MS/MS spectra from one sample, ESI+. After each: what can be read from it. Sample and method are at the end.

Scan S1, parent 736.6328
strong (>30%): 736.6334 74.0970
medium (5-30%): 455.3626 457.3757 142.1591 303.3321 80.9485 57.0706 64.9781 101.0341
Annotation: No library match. Formula: undetermined. By mass alone: 142.1591 C9H20N+, 74.0970 C4H12N+, 57.0706 C4H9+. Observed at 701 s.

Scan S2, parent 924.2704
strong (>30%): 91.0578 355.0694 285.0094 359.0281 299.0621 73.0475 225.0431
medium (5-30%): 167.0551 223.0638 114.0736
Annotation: Reads as siloxane background ion. Observed at 711 s.

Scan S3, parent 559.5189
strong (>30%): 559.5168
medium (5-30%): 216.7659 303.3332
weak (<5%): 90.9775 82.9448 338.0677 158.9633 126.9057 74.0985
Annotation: Reads as inorganic or metal-containing ion. Observed at 715 s.

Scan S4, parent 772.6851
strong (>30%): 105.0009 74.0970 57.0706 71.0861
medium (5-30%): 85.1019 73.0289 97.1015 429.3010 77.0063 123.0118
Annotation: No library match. Formula: undetermined. By mass alone: 97.1015 C7H13+, 85.1019 C6H13+, 74.0970 C4H12N+, 73.0289 C3H5O2+, 71.0861 C5H11+, 57.0706 C4H9+. Observed at 725 s.

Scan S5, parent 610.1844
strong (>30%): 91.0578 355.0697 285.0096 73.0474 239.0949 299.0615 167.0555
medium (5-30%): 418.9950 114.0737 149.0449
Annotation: Reads as siloxane background ion. Observed at 756 s.

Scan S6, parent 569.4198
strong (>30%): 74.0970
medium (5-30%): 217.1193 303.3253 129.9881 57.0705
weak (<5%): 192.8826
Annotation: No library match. Formula: undetermined. By mass alone: 74.0970 C4H12N+, 57.0705 C4H9+. Observed at 766 s.

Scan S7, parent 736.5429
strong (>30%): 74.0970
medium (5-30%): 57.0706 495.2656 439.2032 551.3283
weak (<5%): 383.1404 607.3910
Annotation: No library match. Tentative formulas, best first: C46H75NO4P+ (score 0.15, explains 100%). By mass alone: 74.0970 C4H12N+, 57.0706 C4H9+. Observed at 775 s.

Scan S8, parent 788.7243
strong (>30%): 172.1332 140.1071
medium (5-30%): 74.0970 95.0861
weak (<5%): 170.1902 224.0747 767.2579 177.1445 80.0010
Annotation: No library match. Formula: undetermined. By mass alone: 140.1071 C8H14NO+, 95.0861 C7H11+, 74.0970 C4H12N+. Observed at 777 s.

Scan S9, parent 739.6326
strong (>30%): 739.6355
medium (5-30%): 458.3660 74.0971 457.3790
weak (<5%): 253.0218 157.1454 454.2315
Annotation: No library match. Formula: undetermined. By mass alone: 157.1454 C7H17N4+, 74.0971 C4H12N+. Observed at 799 s.

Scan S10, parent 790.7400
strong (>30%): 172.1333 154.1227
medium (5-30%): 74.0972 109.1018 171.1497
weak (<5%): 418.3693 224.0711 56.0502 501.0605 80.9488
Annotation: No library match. Formula: undetermined. By mass alone: 171.1497 C9H19N2O+, 154.1227 C9H16NO+, 109.1018 C8H13+, 74.0972 C4H12N+. Observed at 799 s.

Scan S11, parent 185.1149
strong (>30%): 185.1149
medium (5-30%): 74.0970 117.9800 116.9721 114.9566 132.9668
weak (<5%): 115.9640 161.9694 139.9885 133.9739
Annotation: Reads as inorganic or metal-containing ion. Observed at 811 s.

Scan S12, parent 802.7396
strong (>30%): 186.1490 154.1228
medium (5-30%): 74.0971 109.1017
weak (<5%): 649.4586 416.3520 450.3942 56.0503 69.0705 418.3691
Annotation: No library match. Formula: undetermined. By mass alone: 154.1228 C9H16NO+, 109.1017 C8H13+, 74.0971 C4H12N+. Observed at 814 s.

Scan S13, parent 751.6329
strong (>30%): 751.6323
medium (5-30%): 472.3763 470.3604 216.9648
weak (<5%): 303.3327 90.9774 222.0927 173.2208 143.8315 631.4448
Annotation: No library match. Tentative formulas, best first: C41H88N2O7P+ (score 0.36, explains 60%). Observed at 815 s.

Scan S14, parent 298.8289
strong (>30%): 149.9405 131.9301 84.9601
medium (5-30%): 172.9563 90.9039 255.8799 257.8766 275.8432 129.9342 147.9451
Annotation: Reads as inorganic or metal-containing ion. Observed at 840 s.

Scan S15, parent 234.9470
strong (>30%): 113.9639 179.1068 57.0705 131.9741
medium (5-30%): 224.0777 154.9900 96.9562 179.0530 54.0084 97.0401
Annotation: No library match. Formula: undetermined. Mass differences fit SO3 to 154.9900. Observed at 841 s.

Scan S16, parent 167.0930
strong (>30%): 125.0824 [C5H9N4+ (loss of C2H2O)]
medium (5-30%): 150.1026 109.0764 [C6H9N2+ (loss of CH2N2O)] 158.0299 79.0550 167.0926 [precursor] 115.9642 117.9600 84.9602
weak (<5%): 111.0920 [C6H11N2+ (loss of CN2O)]
Annotation: Ion C7H11N4O+, likely [M+H]+ of C7H10N4O; structure open. Observed at 859 s.

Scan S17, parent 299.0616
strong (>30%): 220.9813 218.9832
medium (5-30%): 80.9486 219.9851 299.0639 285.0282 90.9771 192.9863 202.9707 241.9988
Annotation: Reads as inorganic or metal-containing ion. Observed at 863 s.

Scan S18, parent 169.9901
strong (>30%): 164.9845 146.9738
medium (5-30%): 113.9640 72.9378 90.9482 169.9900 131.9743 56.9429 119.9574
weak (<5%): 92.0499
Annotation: Reads as inorganic or metal-containing ion. Observed at 869 s.

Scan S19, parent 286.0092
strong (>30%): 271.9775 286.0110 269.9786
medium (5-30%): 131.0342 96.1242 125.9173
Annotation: Reads as inorganic or metal-containing ion. Observed at 911 s.

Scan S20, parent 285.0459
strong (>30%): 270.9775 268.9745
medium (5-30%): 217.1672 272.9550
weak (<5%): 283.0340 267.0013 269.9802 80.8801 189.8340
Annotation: Reads as inorganic or metal-containing ion. Observed at 948 s.

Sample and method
Instrument: Q Exactive HF
Preparation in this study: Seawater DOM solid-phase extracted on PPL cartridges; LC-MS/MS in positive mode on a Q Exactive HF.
Run type: pooled QC
Method: LC-MS/MS positive mode, Q Exactive HF
Dataset: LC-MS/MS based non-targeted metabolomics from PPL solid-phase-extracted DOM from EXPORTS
Tags: DOM, LC-MS/MS
Repository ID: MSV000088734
